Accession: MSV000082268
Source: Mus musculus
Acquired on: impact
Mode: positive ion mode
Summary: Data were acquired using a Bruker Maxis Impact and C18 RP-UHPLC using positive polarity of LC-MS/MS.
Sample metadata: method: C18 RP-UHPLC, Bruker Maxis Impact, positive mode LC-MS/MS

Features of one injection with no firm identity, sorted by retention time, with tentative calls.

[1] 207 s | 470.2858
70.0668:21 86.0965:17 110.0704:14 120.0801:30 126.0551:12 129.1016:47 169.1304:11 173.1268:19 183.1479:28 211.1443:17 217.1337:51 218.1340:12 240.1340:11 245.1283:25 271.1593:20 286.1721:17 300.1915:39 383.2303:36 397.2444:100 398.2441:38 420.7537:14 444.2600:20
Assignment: Fragments with one fitting formula: 86.0965 C5H12N+. Commonly read as 86.0965 (leucine or isoleucine immonium), though other structures fit.

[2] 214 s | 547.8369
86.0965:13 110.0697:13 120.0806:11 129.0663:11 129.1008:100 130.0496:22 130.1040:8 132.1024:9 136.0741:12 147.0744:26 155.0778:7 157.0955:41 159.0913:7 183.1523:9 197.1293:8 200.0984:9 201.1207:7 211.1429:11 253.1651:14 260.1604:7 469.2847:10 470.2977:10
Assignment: Fragments with one fitting formula: 120.0806 C8H10N+, 86.0965 C5H12N+.

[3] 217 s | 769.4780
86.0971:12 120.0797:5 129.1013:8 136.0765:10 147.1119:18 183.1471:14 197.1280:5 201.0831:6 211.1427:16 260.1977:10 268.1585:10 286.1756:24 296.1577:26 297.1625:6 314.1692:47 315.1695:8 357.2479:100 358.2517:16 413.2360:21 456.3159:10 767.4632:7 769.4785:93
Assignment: Fragments with one fitting formula: 147.1119 C6H15N2O2+, 86.0971 C5H12N+.

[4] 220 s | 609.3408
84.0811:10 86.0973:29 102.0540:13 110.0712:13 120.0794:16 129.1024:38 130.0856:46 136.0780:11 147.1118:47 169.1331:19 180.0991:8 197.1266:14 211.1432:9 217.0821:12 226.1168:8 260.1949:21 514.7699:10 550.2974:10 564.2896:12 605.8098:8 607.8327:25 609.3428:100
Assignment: Fragments with one fitting formula: 147.1118 C6H15N2O2+, 102.0540 C4H8NO2+, 86.0973 C5H12N+, 84.0811 C5H10N+. Commonly read as 86.0973 (leucine or isoleucine immonium), 84.0811 (lysine or pipecolate immonium), though other structures fit.

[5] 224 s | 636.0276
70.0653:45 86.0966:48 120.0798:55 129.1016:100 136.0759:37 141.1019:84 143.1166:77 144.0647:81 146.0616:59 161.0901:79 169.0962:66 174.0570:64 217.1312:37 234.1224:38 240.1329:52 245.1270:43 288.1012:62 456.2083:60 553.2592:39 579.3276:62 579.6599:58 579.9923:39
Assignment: Fragments with one fitting formula: 86.0966 C5H12N+, 70.0653 C4H8N+. Commonly read as 86.0966 (leucine or isoleucine immonium), 70.0653 (proline immonium), though other structures fit.

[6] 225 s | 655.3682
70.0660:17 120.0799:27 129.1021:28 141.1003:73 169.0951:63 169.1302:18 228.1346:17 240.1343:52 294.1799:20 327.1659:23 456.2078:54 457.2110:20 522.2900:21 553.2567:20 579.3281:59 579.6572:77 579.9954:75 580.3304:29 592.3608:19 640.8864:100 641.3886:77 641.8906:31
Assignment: Fragments with one fitting formula: 70.0660 C4H8N+. Commonly read as 70.0660 (proline immonium), though other structures fit.

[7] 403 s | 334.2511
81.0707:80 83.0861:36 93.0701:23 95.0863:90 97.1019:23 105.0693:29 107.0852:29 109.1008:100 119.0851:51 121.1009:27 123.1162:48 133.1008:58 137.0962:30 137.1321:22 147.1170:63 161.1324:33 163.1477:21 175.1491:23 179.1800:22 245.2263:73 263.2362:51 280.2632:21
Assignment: Fragments with one fitting formula: 161.1324 C12H17+, 147.1170 C11H15+, 97.1019 C7H13+, 95.0863 C7H11+, 93.0701 C7H9+, 83.0861 C6H11+, 81.0707 C6H9+. Candidate ion formulas, none certain: C24H32N+ (score 0.33, explains 90%).
